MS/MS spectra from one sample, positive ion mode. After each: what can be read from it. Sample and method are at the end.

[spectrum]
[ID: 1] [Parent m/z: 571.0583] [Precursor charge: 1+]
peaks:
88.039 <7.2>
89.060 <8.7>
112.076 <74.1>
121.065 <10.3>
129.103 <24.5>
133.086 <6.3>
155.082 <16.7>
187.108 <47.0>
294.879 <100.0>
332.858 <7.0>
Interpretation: Small ions: 155.082 C7H11N2O2+, 133.086 C6H13O3+, 129.103 C6H13N2O+, 121.065 C8H9O+, 112.076 C6H10NO+, 89.060 C4H9O2+, 88.039 C3H6NO2+. No confident formula. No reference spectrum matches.

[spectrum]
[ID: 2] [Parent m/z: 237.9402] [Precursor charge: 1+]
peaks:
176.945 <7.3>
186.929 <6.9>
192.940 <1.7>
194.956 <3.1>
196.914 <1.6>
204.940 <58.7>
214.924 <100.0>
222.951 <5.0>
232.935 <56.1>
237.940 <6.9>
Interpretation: Likely inorganic or metal-containing ion. Estimated probability 0.80.

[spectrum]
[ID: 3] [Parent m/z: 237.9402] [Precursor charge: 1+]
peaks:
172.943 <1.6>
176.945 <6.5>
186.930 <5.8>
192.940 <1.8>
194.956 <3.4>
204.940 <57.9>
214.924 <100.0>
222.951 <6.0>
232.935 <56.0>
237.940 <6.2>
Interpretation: Likely inorganic or metal-containing ion. Estimated probability 0.80.

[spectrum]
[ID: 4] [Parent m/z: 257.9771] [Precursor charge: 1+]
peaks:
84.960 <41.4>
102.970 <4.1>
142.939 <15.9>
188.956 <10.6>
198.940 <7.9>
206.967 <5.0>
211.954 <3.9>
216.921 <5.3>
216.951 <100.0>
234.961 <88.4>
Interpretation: Likely inorganic or metal-containing ion. Estimated probability 0.80.

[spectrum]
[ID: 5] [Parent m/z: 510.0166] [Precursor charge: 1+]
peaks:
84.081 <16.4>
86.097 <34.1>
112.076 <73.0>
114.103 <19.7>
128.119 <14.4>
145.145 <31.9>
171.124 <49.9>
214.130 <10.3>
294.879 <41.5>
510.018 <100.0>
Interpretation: Ion formula probably C16H24Br2N5O4+. The selected precursor is its M+2 isotope peak. Estimated probability 0.52.

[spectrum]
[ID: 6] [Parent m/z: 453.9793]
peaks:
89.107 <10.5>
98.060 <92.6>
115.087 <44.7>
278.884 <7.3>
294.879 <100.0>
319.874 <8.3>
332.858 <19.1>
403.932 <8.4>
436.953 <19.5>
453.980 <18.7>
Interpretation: Likely inorganic or metal-containing ion. Estimated probability 0.80.

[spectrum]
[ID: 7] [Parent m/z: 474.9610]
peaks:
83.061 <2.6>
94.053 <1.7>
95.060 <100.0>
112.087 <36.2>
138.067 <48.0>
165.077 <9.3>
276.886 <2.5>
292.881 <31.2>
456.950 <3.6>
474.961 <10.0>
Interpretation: Tentatively COC1=C(Br)C(O)C2(C=C1Br)CC(C(=O)NCCc1cnc[nH]1)=NO2 (C15H16Br2N4O4, [M+H]+). Estimated probability 0.56.
Possible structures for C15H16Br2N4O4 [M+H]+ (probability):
  56% COC1=C(Br)C(O)C2(C=C1Br)CC(C(=O)NCCc1cnc[nH]1)=NO2
  15% COc1c(Br)cc(CC(=NO)C(=O)NCCc2c[nH]cn2)c(O)c1Br
  29% none of these
Peak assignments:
  474.961 = C15H17Br2N4O4+ (precursor)
  292.881 = C8H7Br2O2+
  165.077 = C7H9N4O+
  138.067 = C6H8N3O+
  112.087 = C5H10N3+
  95.060 = C5H7N2+

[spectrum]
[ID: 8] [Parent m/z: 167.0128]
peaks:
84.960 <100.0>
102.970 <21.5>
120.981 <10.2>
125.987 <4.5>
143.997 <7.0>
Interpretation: Likely inorganic or metal-containing ion. Estimated probability 0.80.

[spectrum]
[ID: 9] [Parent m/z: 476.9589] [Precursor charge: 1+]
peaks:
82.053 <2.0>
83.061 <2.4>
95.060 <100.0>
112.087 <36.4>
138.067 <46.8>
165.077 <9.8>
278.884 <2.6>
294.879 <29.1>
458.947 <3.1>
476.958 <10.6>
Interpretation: Ion formula probably C15H17Br2N4O4+. The selected precursor is its M+2 isotope peak. Estimated probability 0.53.

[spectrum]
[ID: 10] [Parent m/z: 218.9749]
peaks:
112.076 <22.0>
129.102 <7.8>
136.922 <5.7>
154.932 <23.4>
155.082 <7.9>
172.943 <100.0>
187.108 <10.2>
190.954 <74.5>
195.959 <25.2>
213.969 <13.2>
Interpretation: Likely inorganic or metal-containing ion. Estimated probability 0.80.

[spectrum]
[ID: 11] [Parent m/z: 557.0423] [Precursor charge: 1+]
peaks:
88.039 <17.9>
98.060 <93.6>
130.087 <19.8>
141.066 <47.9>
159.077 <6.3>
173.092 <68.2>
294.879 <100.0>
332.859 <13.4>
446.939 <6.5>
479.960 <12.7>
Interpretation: Small ions: 173.092 C7H13N2O3+, 159.077 C6H11N2O3+, 141.066 C6H9N2O2+, 130.087 C6H12NO2+, 98.060 C5H8NO+, 88.039 C3H6NO2+. No confident formula. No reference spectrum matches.

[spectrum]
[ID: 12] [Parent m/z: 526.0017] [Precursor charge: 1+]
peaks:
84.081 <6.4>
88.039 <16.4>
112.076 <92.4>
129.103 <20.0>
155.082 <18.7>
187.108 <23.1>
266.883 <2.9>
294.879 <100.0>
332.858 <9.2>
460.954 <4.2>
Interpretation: Small ions: 155.082 C7H11N2O2+, 129.103 C6H13N2O+, 112.076 C6H10NO+, 88.039 C3H6NO2+, 84.081 C5H10N+. No confident formula. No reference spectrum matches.

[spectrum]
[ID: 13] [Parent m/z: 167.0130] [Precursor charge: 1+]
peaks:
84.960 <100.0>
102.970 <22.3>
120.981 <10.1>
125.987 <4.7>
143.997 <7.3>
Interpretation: Likely inorganic or metal-containing ion. Estimated probability 0.80.

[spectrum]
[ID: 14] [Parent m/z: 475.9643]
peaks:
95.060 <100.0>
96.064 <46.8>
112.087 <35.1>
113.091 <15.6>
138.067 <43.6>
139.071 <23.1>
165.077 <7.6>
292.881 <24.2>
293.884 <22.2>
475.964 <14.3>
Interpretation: C15H17Br2N4O4+; most likely C15H16Br2N4O4 as [M+H]+. No structure assigned. The selected precursor is its M+1 isotope peak. Estimated probability 0.88.

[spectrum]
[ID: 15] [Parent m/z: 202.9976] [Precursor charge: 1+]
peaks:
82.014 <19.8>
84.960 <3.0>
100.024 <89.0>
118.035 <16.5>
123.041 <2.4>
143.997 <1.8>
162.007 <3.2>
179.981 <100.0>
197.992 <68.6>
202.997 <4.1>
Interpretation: Reads as magnesium adduct ion (MgC4H7N2O4S+). Estimated probability 0.50.

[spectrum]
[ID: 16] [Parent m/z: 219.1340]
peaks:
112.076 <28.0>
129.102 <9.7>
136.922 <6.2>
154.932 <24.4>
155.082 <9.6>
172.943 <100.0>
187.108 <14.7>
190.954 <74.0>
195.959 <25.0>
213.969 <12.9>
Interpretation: Composition C9H19N2O4+; not identified further. A better scan would help confirm this. Some main peaks are unassigned, so the spectrum may be mixed.

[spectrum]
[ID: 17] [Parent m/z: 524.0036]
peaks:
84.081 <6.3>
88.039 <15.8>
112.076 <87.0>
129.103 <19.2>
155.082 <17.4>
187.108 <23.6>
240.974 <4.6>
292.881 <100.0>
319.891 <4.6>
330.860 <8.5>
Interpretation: Small ions: 155.082 C7H11N2O2+, 129.103 C6H13N2O+, 112.076 C6H10NO+, 88.039 C3H6NO2+, 84.081 C5H10N+. No confident formula. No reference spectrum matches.

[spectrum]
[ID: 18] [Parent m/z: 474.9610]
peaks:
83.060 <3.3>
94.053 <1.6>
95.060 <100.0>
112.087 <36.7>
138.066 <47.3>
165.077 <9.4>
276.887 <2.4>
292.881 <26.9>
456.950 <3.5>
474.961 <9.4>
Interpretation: Tentatively COC1=C(Br)C(O)C2(C=C1Br)CC(C(=O)NCCc1cnc[nH]1)=NO2 (C15H16Br2N4O4, [M+H]+). Estimated probability 0.56.
Possible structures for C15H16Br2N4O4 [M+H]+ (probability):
  56% COC1=C(Br)C(O)C2(C=C1Br)CC(C(=O)NCCc1cnc[nH]1)=NO2
  15% COc1c(Br)cc(CC(=NO)C(=O)NCCc2c[nH]cn2)c(O)c1Br
  29% none of these
Peak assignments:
  474.961 = C15H17Br2N4O4+ (precursor)
  292.881 = C8H7Br2O2+
  165.077 = C7H9N4O+
  138.066 = C6H8N3O+
  112.087 = C5H10N3+
  95.060 = C5H7N2+

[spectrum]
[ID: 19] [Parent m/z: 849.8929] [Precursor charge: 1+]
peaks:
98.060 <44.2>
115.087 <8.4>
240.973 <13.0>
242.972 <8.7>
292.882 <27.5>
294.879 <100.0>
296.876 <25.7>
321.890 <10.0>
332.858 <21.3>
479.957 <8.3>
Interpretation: Small ions: 115.087 C5H11N2O+, 98.060 C5H8NO+. No confident formula. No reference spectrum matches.

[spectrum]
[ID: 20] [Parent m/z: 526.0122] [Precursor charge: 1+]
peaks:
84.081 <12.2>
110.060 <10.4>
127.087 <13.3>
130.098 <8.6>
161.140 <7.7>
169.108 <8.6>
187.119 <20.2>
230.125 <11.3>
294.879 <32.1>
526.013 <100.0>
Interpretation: Small ions: 169.108 C7H13N4O+, 161.140 C6H17N4O+, 130.098 C5H12N3O+, 127.087 C6H11N2O+, 110.060 C6H8NO+, 84.081 C5H10N+. Often a marker: 84.081 (lysine or pipecolate immonium); isomers are possible. No confident formula. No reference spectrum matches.

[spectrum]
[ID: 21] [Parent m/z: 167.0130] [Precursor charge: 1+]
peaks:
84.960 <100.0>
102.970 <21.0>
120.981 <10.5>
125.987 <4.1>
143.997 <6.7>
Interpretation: Likely inorganic or metal-containing ion. Estimated probability 0.80.

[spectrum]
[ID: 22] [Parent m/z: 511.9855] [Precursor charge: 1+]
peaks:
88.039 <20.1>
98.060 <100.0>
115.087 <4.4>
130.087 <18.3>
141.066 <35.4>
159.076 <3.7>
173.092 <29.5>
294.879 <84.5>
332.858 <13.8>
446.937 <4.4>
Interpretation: Small ions: 173.092 C7H13N2O3+, 141.066 C6H9N2O2+, 130.087 C6H12NO2+, 98.060 C5H8NO+, 88.039 C3H6NO2+. No confident formula. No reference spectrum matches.

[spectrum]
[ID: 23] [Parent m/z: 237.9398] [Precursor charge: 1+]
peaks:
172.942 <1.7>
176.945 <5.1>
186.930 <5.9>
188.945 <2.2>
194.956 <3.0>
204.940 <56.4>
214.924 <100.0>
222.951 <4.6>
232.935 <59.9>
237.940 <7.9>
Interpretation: Likely inorganic or metal-containing ion. Estimated probability 0.80.

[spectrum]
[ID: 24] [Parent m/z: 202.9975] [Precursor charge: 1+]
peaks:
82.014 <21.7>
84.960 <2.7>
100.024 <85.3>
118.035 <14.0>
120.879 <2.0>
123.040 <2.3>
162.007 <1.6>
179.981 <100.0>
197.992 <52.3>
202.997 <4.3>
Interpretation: Reads as magnesium adduct ion (MgC4H7N2O4S+). Estimated probability 0.50.

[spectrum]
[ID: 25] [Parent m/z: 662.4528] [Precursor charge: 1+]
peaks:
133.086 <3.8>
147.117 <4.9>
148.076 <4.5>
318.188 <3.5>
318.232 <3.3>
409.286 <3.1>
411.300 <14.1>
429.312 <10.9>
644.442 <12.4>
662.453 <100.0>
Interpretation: Ion formula probably C40H60N3O5+. A better scan would help confirm this. Estimated probability 0.78.
Peak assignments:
  662.453 = C40H60N3O5+ (precursor)
  644.442 = C40H58N3O4+ loss of H2O
  429.312 = C26H41N2O3+
  411.300 = C26H39N2O2+
  409.286 = C26H37N2O2+
  148.076 = C9H10NO+
  147.117 = C11H15+

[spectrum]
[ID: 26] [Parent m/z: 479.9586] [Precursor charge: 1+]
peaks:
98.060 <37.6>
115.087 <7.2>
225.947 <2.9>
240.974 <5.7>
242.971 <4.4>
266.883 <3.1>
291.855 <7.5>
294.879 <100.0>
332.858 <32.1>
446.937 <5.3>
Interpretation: Likely inorganic or metal-containing ion. Estimated probability 0.80.

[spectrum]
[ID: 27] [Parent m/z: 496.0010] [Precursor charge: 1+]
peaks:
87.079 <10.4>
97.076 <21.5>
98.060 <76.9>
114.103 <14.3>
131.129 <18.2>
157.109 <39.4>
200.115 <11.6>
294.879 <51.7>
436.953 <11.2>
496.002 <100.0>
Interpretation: Small ions: 157.109 C6H13N4O+, 131.129 C5H15N4+, 114.103 C5H12N3+, 98.060 C5H8NO+, 97.076 C5H9N2+. No confident formula. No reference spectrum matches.

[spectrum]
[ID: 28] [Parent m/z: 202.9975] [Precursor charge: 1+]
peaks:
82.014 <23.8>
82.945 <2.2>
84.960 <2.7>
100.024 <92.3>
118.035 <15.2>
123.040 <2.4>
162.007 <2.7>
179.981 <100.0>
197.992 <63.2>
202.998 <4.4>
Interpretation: Reads as magnesium adduct ion (MgC4H7N2O4S+). Estimated probability 0.50.

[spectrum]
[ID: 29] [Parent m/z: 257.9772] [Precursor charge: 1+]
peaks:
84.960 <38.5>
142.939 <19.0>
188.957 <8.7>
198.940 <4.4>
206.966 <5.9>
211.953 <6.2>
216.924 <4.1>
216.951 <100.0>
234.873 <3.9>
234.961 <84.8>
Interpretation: Likely inorganic or metal-containing ion. Estimated probability 0.80.

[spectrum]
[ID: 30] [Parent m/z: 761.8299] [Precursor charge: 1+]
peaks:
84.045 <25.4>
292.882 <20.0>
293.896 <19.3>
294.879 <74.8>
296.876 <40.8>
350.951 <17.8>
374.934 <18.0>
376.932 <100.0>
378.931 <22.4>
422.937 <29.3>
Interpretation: Small ions: 84.045 C4H6NO+. Often a marker: 84.045 (glutamate or glutamine fragment); isomers are possible. No confident formula. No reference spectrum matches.

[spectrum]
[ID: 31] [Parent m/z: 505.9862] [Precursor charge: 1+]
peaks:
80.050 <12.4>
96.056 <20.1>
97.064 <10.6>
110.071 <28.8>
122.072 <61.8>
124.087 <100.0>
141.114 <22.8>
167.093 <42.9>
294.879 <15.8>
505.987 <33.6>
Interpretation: Small ions: 167.093 C7H11N4O+, 141.114 C6H13N4+, 124.087 C6H10N3+, 122.072 C6H8N3+, 110.071 C5H8N3+, 96.056 C4H6N3+, 80.050 C5H6N+. Often a marker: 110.071 (histidine immonium); isomers are possible. No confident formula. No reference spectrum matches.

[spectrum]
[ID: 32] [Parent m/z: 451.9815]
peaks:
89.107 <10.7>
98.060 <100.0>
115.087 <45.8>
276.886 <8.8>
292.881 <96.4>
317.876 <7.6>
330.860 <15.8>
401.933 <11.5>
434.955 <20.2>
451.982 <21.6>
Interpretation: [M+H]+ of C14H19Br2N3O4; a weak lead is COC1=C(Br)C(O)C2(C=C1Br)CC(C(=O)NCCCCN)=NO2 or something close to it. Estimated probability 0.50.
Possible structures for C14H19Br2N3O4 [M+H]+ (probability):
  33% COC1=C(Br)C(O)C2(C=C1Br)CC(C(=O)NCCCCN)=NO2
  25% COc1c(Br)cc(CC(=NO)C(=O)NCCCCN)c(O)c1Br
  42% none of these
Peak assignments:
  451.982 = C14H20Br2N3O4+ (precursor)
  434.955 = C14H17Br2N2O4+ loss of NH3
  317.876 = C9H6Br2NO2+
  292.881 = C8H7Br2O2+
  276.886 = C8H7Br2O+
  115.087 = C5H11N2O+
  98.060 = C5H8NO+
  89.107 = C4H13N2+

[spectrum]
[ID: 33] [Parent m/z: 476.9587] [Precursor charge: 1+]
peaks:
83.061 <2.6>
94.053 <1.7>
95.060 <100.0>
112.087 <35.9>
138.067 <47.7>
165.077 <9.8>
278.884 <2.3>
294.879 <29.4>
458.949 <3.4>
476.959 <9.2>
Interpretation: Ion formula probably C15H17Br2N4O4+. The selected precursor is its M+2 isotope peak. Estimated probability 0.56.

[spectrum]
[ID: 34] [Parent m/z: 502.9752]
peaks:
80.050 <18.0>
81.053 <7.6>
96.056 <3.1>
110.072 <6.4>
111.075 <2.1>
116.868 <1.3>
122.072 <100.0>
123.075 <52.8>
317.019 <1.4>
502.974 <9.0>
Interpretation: Small ions: 122.072 C6H8N3+, 110.072 C5H8N3+, 80.050 C5H6N+. No confident formula. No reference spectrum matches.

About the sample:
Mass spectrometer: Q Exactive
Preparation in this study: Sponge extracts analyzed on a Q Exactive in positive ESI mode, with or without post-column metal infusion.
Sample: material: sponge extract; method: positive mode, V/Ca/Mg infusion
Dataset: 06102022 QE pos-mode
Repository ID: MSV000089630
